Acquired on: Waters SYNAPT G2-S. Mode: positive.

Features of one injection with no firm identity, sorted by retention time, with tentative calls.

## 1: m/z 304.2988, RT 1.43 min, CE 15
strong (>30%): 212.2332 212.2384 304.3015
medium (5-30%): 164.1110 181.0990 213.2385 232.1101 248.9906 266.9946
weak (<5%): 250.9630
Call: Tentative composition C21H38N+.

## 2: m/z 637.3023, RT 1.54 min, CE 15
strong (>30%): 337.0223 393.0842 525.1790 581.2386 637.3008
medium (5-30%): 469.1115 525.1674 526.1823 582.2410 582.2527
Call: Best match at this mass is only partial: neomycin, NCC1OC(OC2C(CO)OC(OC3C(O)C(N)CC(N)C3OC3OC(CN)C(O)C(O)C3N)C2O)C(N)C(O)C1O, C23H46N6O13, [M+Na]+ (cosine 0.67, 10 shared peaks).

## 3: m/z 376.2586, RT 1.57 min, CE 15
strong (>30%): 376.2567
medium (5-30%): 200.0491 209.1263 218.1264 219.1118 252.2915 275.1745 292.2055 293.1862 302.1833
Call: Unknown.

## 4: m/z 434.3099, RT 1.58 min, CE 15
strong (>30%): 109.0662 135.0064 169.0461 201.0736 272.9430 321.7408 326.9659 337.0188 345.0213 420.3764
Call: No confident match or formula.

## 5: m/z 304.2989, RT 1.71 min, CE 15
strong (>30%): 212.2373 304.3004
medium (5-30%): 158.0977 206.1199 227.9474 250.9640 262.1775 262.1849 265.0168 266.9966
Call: Tentatively Benzododecinium, CCCCCCCCCCCC[N+](C)(C)Cc1ccccc1 or a related isomer (C21H38N, [M]+).

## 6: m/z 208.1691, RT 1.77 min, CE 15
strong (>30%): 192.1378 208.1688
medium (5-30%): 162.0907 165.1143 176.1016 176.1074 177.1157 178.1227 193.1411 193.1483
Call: Tentative formulas, best first: C13H22NO+ (32% of fragment height).

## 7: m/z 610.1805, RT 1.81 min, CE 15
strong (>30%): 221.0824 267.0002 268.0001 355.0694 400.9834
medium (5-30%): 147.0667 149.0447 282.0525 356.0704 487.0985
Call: Reads as siloxane background ion. A better scan would help confirm this.

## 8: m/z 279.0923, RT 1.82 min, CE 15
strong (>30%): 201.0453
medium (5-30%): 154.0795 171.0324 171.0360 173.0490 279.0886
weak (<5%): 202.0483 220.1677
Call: Tentatively Triphenylphosphine oxide, O=P(c1ccccc1)(c1ccccc1)c1ccccc1 (C18H15OP, [M+H]+). A better scan would help confirm this.
Fragment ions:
  201.0453 = C12H10OP+ loss of C6H6
Structure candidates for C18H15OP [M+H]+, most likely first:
  Triphenylphosphine oxide, O=P(c1ccccc1)(c1ccccc1)c1ccccc1 58%
  2-diphenylphosphanylphenol, Oc1ccccc1P(c1ccccc1)c1ccccc1 4%
  something else 38%

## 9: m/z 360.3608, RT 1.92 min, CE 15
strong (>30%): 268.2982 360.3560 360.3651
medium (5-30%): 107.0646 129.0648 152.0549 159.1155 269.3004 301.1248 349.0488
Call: Tentative composition C25H46N+.

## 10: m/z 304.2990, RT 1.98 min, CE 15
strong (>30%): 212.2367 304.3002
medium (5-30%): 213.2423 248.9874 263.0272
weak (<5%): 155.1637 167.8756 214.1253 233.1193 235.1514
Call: Tentative formulas, best first: C21H38N+ (20% of fragment height).

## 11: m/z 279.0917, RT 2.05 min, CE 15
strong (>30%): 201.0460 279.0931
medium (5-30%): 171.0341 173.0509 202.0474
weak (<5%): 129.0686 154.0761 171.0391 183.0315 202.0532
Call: Tentatively Triphenylphosphine oxide, O=P(c1ccccc1)(c1ccccc1)c1ccccc1 (C18H15OP, [M+H]+). Likely class: Benzene and substituted derivatives. A better scan would help confirm this.
Fragment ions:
  201.0460 = C12H10OP+ loss of C6H6
  279.0931 = precursor
Structure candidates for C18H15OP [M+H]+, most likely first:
  Triphenylphosphine oxide, O=P(c1ccccc1)(c1ccccc1)c1ccccc1 58%
  2-diphenylphosphanylphenol, Oc1ccccc1P(c1ccccc1)c1ccccc1 5%
  4-diphenylphosphanylphenol, Oc1ccc(P(c2ccccc2)c2ccccc2)cc1 4%
  something else 33%

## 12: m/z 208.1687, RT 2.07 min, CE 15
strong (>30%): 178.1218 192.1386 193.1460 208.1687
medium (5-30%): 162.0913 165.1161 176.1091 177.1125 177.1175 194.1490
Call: Tentative composition C13H22NO+.
Fragment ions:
  178.1218 = C11H16NO+ loss of C2H6
  192.1386 = C12H18NO+ loss of CH4
  193.1460 = C12H19NO+•
  208.1687 = precursor
Structure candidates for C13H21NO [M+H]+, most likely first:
  CC(C)(C)c1ccc(O)c(C(C)(C)C)n1 (in silico) 13%
  something else 87%

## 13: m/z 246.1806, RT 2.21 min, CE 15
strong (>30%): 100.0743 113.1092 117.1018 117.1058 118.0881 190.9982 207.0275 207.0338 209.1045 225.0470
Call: Fragments with one fitting formula: 117.1018 C5H13N2O+.

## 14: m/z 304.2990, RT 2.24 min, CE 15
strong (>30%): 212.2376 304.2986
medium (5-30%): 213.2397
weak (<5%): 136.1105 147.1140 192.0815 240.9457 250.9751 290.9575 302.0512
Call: Tentatively Benzododecinium, CCCCCCCCCCCC[N+](C)(C)Cc1ccccc1 or a related isomer (C21H38N, [M]+). Likely class: Benzene and substituted derivatives.
Fragment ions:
  212.2376 = C14H30N+ loss of C7H8
  304.2986 = precursor
Structure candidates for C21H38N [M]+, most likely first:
  Benzododecinium, CCCCCCCCCCCC[N+](C)(C)Cc1ccccc1 56%
  something else 44%

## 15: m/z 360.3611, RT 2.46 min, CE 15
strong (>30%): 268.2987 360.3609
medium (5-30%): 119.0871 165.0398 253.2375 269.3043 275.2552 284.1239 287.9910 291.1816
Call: Tentatively Cetalkonium, CCCCCCCCCCCCCCCC[N+](C)(C)Cc1ccccc1 or a related isomer (C25H46N, [M]+). Likely class: Benzene and substituted derivatives.
Fragment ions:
  268.2987 = C18H38N+ loss of C7H8
  360.3609 = precursor
Structure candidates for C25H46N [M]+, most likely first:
  Cetalkonium, CCCCCCCCCCCCCCCC[N+](C)(C)Cc1ccccc1 62%
  benzyl-diethyl-tetradecylazanium, CCCCCCCCCCCCCC[N+](CC)(CC)Cc1ccccc1 4%
  something else 34%
